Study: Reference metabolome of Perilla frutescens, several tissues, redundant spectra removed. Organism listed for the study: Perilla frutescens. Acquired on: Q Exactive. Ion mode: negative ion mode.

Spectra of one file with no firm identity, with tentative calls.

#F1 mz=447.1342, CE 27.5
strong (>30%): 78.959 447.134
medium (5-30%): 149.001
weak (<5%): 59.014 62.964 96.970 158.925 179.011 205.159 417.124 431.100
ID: Tentative composition C19H29O8P2-. (p = 0.57).
Possible structures for C19H30O8P2 [M-H]- (probability): 0.47 CC(C)(C)c1ccc(OP2(=O)OCC3(COP(=O)(O)OC3)CO2)c(C(C)(C)C)c1 | 0.53 none of these
Peaks: 78.959 = O3P- | 96.970 = H2O4P- | 149.001 = C4H6O4P- | 179.011 = C5H8O5P- | 447.134 = precursor

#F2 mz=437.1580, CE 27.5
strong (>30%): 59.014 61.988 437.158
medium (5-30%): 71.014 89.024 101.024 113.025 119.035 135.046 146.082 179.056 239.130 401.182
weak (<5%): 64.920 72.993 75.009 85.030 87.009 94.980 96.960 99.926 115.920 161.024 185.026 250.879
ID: Mass differences fit HCl to 401.182. Small ions: 146.082 C6H12NO3-, 119.035 C4H7O4-, 113.025 C5H5O3-, 101.024 C4H5O3-, 89.024 C3H5O3-, 87.009 C3H3O3-, 85.030 C4H5O2-, 75.009 C2H3O3-, 72.993 C2HO3-, 71.014 C3H3O2-, 59.014 C2H3O2-. Often a marker: 89.024 (lactate); isomers are possible.

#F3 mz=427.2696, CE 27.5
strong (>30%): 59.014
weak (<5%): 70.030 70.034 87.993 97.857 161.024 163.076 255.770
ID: Tentative composition C23H39O7-. (p = 0.51).
Peaks: 59.014 = C2H3O2-

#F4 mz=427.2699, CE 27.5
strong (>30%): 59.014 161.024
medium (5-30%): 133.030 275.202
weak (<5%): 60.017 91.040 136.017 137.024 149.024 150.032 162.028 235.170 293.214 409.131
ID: Ranked ion formulas (unconfirmed): C23H39O7-, score 0.85. If C23H39O7-: peaks explained: 275.202 C18H27O2-, 235.170 C15H23O2-, 161.024 C9H5O3-, 133.030 C8H5O2-, 59.014 C2H3O2-.

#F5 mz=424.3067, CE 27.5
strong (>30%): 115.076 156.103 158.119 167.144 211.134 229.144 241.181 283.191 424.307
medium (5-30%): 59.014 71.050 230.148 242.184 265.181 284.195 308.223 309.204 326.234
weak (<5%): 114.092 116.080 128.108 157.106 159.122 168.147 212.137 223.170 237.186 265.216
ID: C24H42NO5-; most likely C24H43NO5 as [M-H]-. No structure assigned. (p = 0.85).
Peaks: 59.014 = C2H3O2- | 71.050 = C4H7O- | 115.076 = C6H11O2- | 156.103 = C8H14NO2- | 158.119 = C8H16NO2- | 167.144 = C11H19O- | 211.134 = C12H19O3- | 229.144 = C12H21O4- | 241.181 = C14H25O3- | 265.181 = C16H25O3- | 283.191 = C16H27O4- | 308.223 = C18H30NO3- | 326.234 = C18H32NO4- | 424.307 = precursor

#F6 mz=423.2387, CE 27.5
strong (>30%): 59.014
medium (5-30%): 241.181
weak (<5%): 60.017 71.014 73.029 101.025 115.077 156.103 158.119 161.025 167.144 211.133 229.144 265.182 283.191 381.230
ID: Tentative composition C23H35O7-. (p = 0.74).
Peaks: 59.014 = C2H3O2- | 241.181 = C14H25O3- | 283.191 = C16H27O4-

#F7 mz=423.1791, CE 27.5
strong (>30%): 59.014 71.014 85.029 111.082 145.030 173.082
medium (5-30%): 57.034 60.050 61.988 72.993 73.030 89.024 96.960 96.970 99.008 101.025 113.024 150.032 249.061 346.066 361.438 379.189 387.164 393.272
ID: Mass differences fit CO2 to 379.189. Small ions: 113.024 C5H5O3-, 111.082 C7H11O-, 101.025 C4H5O3-, 89.024 C3H5O3-, 85.029 C4H5O2-, 73.030 C3H5O2-, 72.993 C2HO3-, 71.014 C3H3O2-, 59.014 C2H3O2-, 57.034 C3H5O-. Often a marker: 113.024 (hexuronic acid or hexose fragment), 89.024 (lactate); isomers are possible.

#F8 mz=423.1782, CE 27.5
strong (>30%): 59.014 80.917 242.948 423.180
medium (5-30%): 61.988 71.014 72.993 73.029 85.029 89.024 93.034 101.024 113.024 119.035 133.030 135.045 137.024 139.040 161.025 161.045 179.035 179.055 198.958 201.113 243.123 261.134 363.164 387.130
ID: Small ions: 139.040 C7H7O3-, 119.035 C4H7O4-, 113.024 C5H5O3-, 101.024 C4H5O3-, 93.034 C6H5O-, 89.024 C3H5O3-, 85.029 C4H5O2-, 73.029 C3H5O2-, 72.993 C2HO3-, 71.014 C3H3O2-, 59.014 C2H3O2-. Often a marker: 89.024 (lactate); isomers are possible.

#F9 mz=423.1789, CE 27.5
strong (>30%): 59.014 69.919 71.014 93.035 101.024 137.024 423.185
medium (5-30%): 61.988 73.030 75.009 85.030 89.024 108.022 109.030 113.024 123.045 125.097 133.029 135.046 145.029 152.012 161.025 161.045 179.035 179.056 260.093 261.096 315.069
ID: Ranked ion formulas (unconfirmed): C18H32O9P-, score 0.66. If C18H32O9P-: peaks explained: 179.056 C6H11O6-, 179.035 C9H7O4-, 161.045 C6H9O5-, 161.025 C9H5O3-, 145.029 C9H5O2-, 137.024 C7H5O3-, 135.046 C8H7O2-, 133.029 C8H5O2-, 125.097 C8H13O-, 123.045 C7H7O2-, 113.024 C5H5O3-, 109.030 C6H5O2-, 101.024 C4H5O3-, 93.035 C6H5O-, 89.024 C3H5O3-, 85.030 C4H5O2-, 75.009 C2H3O3-, 73.030 C3H5O2-, 71.014 C3H3O2-, 59.014 C2H3O2-.

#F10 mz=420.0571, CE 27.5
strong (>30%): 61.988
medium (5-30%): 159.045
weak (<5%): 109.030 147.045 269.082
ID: Ranked ion formulas (unconfirmed): C18H14NO11-, score 0.84. If C18H14NO11-: peaks explained: 159.045 C10H7O2-, 109.030 C6H5O2-.

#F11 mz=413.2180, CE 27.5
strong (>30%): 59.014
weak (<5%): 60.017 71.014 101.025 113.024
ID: Ranked ion formulas (unconfirmed): C21H33O8-, score 0.88. Small ions: 59.014 C2H3O2-.

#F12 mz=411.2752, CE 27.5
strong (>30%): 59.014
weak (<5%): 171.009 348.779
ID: C23H39O6-; most likely C23H40O6 as [M-H]-. No structure assigned. (p = 0.86).
Peaks: 59.014 = C2H3O2-

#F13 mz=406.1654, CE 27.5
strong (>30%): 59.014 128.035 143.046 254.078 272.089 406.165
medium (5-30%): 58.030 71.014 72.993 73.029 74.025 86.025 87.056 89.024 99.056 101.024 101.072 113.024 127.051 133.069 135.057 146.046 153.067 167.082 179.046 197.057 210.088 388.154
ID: [M-H]- of C16H29N3O7S; a weak lead is CCCCCC(O)SCC(NC(=O)CCC(N)C(=O)O)C(=O)NCC(=O)O or something close to it. (p = 0.52).
Peaks: 58.030 = C2H4NO- | 59.014 = C2H3O2- | 71.014 = C3H3O2- | 72.993 = C2HO3- | 73.029 = C3H5O2- | 74.025 = C2H4NO2- | 86.025 = C3H4NO2- | 87.056 = C3H7N2O- | 89.024 = C3H5O3- | 99.056 = C4H7N2O- | 101.024 = C4H5O3- | 101.072 = C4H9N2O- | 113.024 = C5H5O3- | 127.051 = C5H7N2O2- | 128.035 = C5H6NO3- | 133.069 = C6H13OS- | 135.057 = C7H7N2O- | 143.046 = C5H7N2O3- | 146.046 = C5H8NO4- | 153.067 = C7H9N2O2- | 167.082 = C8H11N2O2- | 179.046 = C8H7N2O3- | 197.057 = C8H9N2O4- | 210.088 = C9H12N3O3- | 254.078 = C10H12N3O5- | 272.089 = C10H14N3O6- | 406.165 = precursor

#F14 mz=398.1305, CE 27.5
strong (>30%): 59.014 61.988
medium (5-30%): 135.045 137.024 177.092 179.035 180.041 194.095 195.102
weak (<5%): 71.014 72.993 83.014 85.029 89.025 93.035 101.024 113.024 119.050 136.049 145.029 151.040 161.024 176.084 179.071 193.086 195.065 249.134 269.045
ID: Small ions: 137.024 C7H5O3-, 59.014 C2H3O2-.

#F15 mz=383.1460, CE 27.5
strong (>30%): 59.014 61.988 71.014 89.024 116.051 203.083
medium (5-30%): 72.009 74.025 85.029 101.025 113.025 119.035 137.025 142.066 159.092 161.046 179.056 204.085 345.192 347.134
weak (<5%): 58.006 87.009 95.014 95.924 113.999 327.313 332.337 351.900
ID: Ranked ion formulas (unconfirmed): C17H23N2O8-, score 0.73. If C17H23N2O8-: fragment formulas: 203.083 C11H11N2O2-, 179.056 C6H11O6-, 161.046 C6H9O5-, 159.092 C10H11N2-, 142.066 C10H8N-, 137.025 C7H5O3-, 119.035 C4H7O4-, 116.051 C8H6N-, 113.025 C5H5O3-, 101.025 C4H5O3-, 95.014 C5H3O2-, 89.024 C3H5O3-, 87.009 C3H3O3-, 85.029 C4H5O2-, 74.025 C2H4NO2-, 72.009 C2H2NO2-, 71.014 C3H3O2-, 59.014 C2H3O2-. Mass differences fit C6H12O6 to 203.083.

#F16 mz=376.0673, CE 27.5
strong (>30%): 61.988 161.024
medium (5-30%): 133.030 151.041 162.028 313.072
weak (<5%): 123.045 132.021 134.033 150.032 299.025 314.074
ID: Ranked ion formulas (unconfirmed): C17H14NO9-, score 0.87. If C17H14NO9-: peaks explained: 161.024 C9H5O3-, 151.041 C8H7O3-, 133.030 C8H5O2-.

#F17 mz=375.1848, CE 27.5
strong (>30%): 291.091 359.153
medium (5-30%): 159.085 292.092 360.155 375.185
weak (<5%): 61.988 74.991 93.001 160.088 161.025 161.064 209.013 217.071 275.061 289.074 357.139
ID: Ranked ion formulas (unconfirmed): C20H28N2O3P-, score 0.46; C21H28ClN2O2-, score 0.19.

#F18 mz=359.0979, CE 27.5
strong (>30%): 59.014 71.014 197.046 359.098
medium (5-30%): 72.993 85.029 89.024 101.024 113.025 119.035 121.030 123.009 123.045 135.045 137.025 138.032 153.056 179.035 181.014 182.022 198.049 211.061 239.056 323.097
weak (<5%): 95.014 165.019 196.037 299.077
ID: [M-H]- of C15H20O10; a weak lead is COc1cc(C(=O)OCC2OC(O)C(O)C(O)C2O)cc(OC)c1O or something close to it. (p = 0.62).
Possible structures for C15H20O10 [M-H]- (probability): 0.62 COc1cc(C(=O)OCC2OC(O)C(O)C(O)C2O)cc(OC)c1O | 0.38 none of these
Peaks: 59.014 = C2H3O2- | 71.014 = C3H3O2- | 72.993 = C2HO3- | 85.029 = C4H5O2- | 89.024 = C3H5O3- | 95.014 = C5H3O2- | 101.024 = C4H5O3- | 113.025 = C5H5O3- | 119.035 = C4H7O4- | 121.030 = C7H5O2- | 123.045 = C7H7O2- | 135.045 = C8H7O2- | 137.025 = C7H5O3- | 153.056 = C8H9O3- | 165.019 = C8H5O4- | 179.035 = C9H7O4- | 181.014 = C8H5O5- | 182.022 = C8H6O5-• | 197.046 = C9H9O5- | 211.061 = C10H11O5- | 239.056 = C11H11O6- | 299.077 = C13H15O8- | 359.098 = precursor

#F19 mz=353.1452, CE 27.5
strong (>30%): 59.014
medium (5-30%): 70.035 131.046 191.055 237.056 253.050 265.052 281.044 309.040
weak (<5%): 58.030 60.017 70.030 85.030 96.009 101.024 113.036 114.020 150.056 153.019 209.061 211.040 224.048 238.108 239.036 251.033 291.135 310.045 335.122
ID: Tentative composition C14H25O10-. (p = 0.78).
Peaks: 59.014 = C2H3O2-
